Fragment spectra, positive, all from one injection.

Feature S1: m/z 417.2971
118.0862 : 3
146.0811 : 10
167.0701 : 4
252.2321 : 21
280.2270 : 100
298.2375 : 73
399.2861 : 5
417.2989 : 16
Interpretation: Candidate ion formulas, none certain: C21H41N2O6+ 0.80. If right, neutral C21H40N2O6, [M+H]+. Under C21H41N2O6+: fragments: 399.2861 C21H39N2O5+, 298.2375 C17H32NO3+, 280.2270 C17H30NO2+, 252.2321 C16H30NO+, 146.0811 C6H12NO3+. RT 273 s.

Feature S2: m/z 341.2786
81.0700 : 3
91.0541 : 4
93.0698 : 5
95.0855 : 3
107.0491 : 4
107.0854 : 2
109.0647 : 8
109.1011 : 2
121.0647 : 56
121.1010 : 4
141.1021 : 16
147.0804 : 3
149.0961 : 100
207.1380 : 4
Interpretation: Candidate ion formulas, none certain: C19H37N2O3+ 0.81. If right, neutral C19H36N2O3, [M+H]+. Under C19H37N2O3+: peaks explained: 149.0961 C10H13O+, 141.1021 C7H13N2O+, 121.0647 C8H9O+, 109.0647 C7H9O+, 107.0491 C7H7O+, 93.0698 C7H9+. RT 316 s.

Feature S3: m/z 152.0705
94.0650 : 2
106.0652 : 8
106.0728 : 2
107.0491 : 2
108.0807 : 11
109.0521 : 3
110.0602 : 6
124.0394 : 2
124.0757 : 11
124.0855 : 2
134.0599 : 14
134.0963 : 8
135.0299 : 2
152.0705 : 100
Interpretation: Likely formula C8H9NO2 ([M+H]+, ion C8H10NO2+). A better scan would help confirm this. RT 30 s.
Assigned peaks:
  152.0705 = precursor
  134.0599 = C8H8NO+ loss of H2O
  124.0757 = C7H10NO+ loss of CO
  124.0394 = C6H6NO2+ loss of C2H4
  110.0602 = C6H8NO+ loss of C2H2O
  109.0521 = C6H7NO+•
  108.0807 = C7H10N+ loss of CO2
  107.0491 = C7H7O+ loss of CH3NO
  106.0652 = C7H8N+ loss of CH2O2
  94.0650 = C6H8N+ loss of C2H2O2

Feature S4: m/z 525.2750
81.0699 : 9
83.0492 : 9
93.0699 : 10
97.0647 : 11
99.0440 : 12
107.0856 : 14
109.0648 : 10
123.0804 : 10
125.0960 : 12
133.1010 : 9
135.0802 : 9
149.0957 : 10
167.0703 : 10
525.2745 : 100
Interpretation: Small ions: 133.1010 C10H13+, 125.0960 C8H13O+, 123.0804 C8H11O+, 109.0648 C7H9O+, 107.0856 C8H11+, 99.0440 C5H7O2+, 97.0647 C6H9O+, 93.0699 C7H9+, 83.0492 C5H7O+, 81.0699 C6H9+. Candidate ion formulas, none certain: C33H37N2O4+ 0.28. RT 261 s.

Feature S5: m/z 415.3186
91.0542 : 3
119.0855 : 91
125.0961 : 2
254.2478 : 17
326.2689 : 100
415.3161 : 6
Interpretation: Small ions: 119.0855 C9H11+. Candidate ion formulas, none certain: C22H43N2O5+ 0.36. RT 310 s.

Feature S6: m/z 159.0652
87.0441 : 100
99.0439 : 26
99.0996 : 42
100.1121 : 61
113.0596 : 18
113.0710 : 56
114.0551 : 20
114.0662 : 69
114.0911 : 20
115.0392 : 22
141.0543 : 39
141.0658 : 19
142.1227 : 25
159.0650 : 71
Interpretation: Likely formula C7H10O4 ([M+H]+, ion C7H11O4+). RT 26 s.

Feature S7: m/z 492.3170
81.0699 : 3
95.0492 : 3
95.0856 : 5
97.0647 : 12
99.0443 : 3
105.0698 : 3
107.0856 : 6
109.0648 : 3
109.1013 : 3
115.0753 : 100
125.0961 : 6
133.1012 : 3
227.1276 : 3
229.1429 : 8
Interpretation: Ion formula probably C24H46NO9+. RT 295 s.
Assigned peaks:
  229.1429 = C12H21O4+
  125.0961 = C8H13O+
  115.0753 = C6H11O2+
  107.0856 = C8H11+
  97.0647 = C6H9O+
  95.0856 = C7H11+

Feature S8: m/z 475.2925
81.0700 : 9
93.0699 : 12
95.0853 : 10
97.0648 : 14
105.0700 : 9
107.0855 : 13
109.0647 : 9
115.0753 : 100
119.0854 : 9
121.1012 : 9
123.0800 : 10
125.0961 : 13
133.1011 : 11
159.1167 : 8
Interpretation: Likely CC1OC(OC2CCC(OC3CCC(OC4CCC(O)OC4C)OC3C)OC2C)CCC1O (C24H42O9, [M+H]+). RT 295 s.
Candidates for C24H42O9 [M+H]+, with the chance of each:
  CC1OC(OC2CCC(OC3CCC(OC4CCC(O)OC4C)OC3C)OC2C)CCC1O, p=71%
  other, p=29%
Assigned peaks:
  159.1167 = C12H15+
  133.1011 = C10H13+
  125.0961 = C8H13O+
  123.0800 = C8H11O+
  121.1012 = C9H13+
  119.0854 = C9H11+
  115.0753 = C6H11O2+
  109.0647 = C7H9O+
  107.0855 = C8H11+
  105.0700 = C8H9+
  97.0648 = C6H9O+
  95.0853 = C7H11+
  93.0699 = C7H9+
  81.0700 = C6H9+

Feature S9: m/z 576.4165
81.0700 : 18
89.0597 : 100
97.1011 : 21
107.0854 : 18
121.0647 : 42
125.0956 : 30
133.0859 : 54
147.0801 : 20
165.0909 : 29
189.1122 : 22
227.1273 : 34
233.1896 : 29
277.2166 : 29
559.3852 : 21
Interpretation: Small ions: 133.0859 C6H13O3+, 121.0647 C8H9O+, 107.0854 C8H11+, 97.1011 C7H13+, 89.0597 C4H9O2+, 81.0700 C6H9+. Commonly read as 133.0859 (polyethylene glycol unit), 89.0597 (polyethylene glycol unit), though other structures fit. RT 361 s.

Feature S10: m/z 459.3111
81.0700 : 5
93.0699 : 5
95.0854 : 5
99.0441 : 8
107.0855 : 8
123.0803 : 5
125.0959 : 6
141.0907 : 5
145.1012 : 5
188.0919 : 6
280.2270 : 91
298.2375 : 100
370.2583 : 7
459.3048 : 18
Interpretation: Small ions: 125.0959 C8H13O+, 123.0803 C8H11O+, 107.0855 C8H11+, 99.0441 C5H7O2+, 95.0854 C7H11+, 93.0699 C7H9+. RT 268 s.

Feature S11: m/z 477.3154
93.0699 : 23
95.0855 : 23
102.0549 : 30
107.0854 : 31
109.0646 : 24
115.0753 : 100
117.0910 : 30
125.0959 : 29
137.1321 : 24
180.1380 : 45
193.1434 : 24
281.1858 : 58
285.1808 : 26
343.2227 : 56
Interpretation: Small ions: 137.1321 C10H17+, 125.0959 C8H13O+, 117.0910 C6H13O2+, 115.0753 C6H11O2+, 107.0854 C8H11+, 102.0549 C4H8NO2+, 95.0855 C7H11+, 93.0699 C7H9+. RT 245 s.

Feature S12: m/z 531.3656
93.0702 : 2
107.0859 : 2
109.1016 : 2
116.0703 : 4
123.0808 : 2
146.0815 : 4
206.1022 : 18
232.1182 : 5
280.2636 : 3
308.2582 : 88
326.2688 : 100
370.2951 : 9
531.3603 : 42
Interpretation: Candidate ion formulas, none certain: C27H51N2O8+ 0.10. RT 303 s.

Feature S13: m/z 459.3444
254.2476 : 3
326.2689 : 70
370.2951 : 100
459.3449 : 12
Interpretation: Candidate ion formulas, none certain: C24H47N2O6+ 0.12. RT 319 s.

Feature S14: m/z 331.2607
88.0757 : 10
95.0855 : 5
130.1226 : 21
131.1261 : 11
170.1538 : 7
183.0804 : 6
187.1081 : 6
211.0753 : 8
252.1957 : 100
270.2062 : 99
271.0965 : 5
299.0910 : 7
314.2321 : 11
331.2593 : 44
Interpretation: Candidate ion formulas, none certain: C17H35N2O4+ 0.69. If right, neutral C17H34N2O4, [M+H]+. Under C17H35N2O4+: assigned ions: 314.2321 C17H32NO4+, 270.2062 C15H28NO3+, 252.1957 C15H26NO2+, 187.1081 C8H15N2O3+, 170.1538 C10H20NO+, 130.1226 C7H16NO+, 95.0855 C7H11+, 88.0757 C4H10NO+. RT 232 s.

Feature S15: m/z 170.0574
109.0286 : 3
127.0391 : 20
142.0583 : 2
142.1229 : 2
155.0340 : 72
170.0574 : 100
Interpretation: Small ions: 155.0340 C7H7O4+, 127.0391 C6H7O3+. Candidate ion formulas, none certain: C4H13NO4P+ 0.29. RT 118 s.

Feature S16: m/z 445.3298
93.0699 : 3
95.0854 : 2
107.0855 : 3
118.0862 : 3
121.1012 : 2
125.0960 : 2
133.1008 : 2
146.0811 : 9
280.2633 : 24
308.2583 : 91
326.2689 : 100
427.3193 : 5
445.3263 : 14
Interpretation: Small ions: 146.0811 C6H12NO3+. Candidate ion formulas, none certain: C22H46N4O3P+ 0.19. RT 305 s.

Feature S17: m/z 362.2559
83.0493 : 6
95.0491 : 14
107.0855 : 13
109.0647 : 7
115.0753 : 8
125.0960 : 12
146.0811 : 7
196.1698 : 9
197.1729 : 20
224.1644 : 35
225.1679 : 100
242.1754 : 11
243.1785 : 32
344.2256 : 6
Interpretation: Small ions: 146.0811 C6H12NO3+, 125.0960 C8H13O+, 115.0753 C6H11O2+, 109.0647 C7H9O+, 107.0855 C8H11+, 95.0491 C6H7O+, 83.0493 C5H7O+. RT 200 s.

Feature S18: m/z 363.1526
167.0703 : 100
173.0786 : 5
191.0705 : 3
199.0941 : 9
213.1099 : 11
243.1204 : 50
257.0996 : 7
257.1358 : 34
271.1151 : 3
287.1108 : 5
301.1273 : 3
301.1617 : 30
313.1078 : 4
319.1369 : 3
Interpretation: Candidate ion formulas, none certain: C14H29NaO7P+ 0.09. RT 128 s.

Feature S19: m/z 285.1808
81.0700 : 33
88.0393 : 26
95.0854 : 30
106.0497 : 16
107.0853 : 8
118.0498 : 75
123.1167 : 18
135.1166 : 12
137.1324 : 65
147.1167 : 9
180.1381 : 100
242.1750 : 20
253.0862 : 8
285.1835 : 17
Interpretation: Likely formula C14H24N2O4 ([M+H]+, ion C14H25N2O4+). RT 215 s.
Candidates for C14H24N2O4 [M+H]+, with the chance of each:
  CC1(C)CC(N=C=O)CC(C)(CNC(=O)OCCO)C1, p=26%
  other, p=74%
Assigned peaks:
  285.1835 = precursor
  242.1750 = C13H24NO3+ loss of HNCO
  180.1381 = C11H18NO+
  147.1167 = C11H15+
  137.1324 = C10H17+
  135.1166 = C10H15+
  123.1167 = C9H15+
  118.0498 = C4H8NO3+
  107.0853 = C8H11+
  106.0497 = C3H8NO3+
  95.0854 = C7H11+
  88.0393 = C3H6NO2+
  81.0700 = C6H9+

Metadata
Organism listed for the study: Homo sapiens
Instrument: Q Exactive
Material: surface swab
Setting: house
Extract: ethanol
Project: Homechem LCMS data
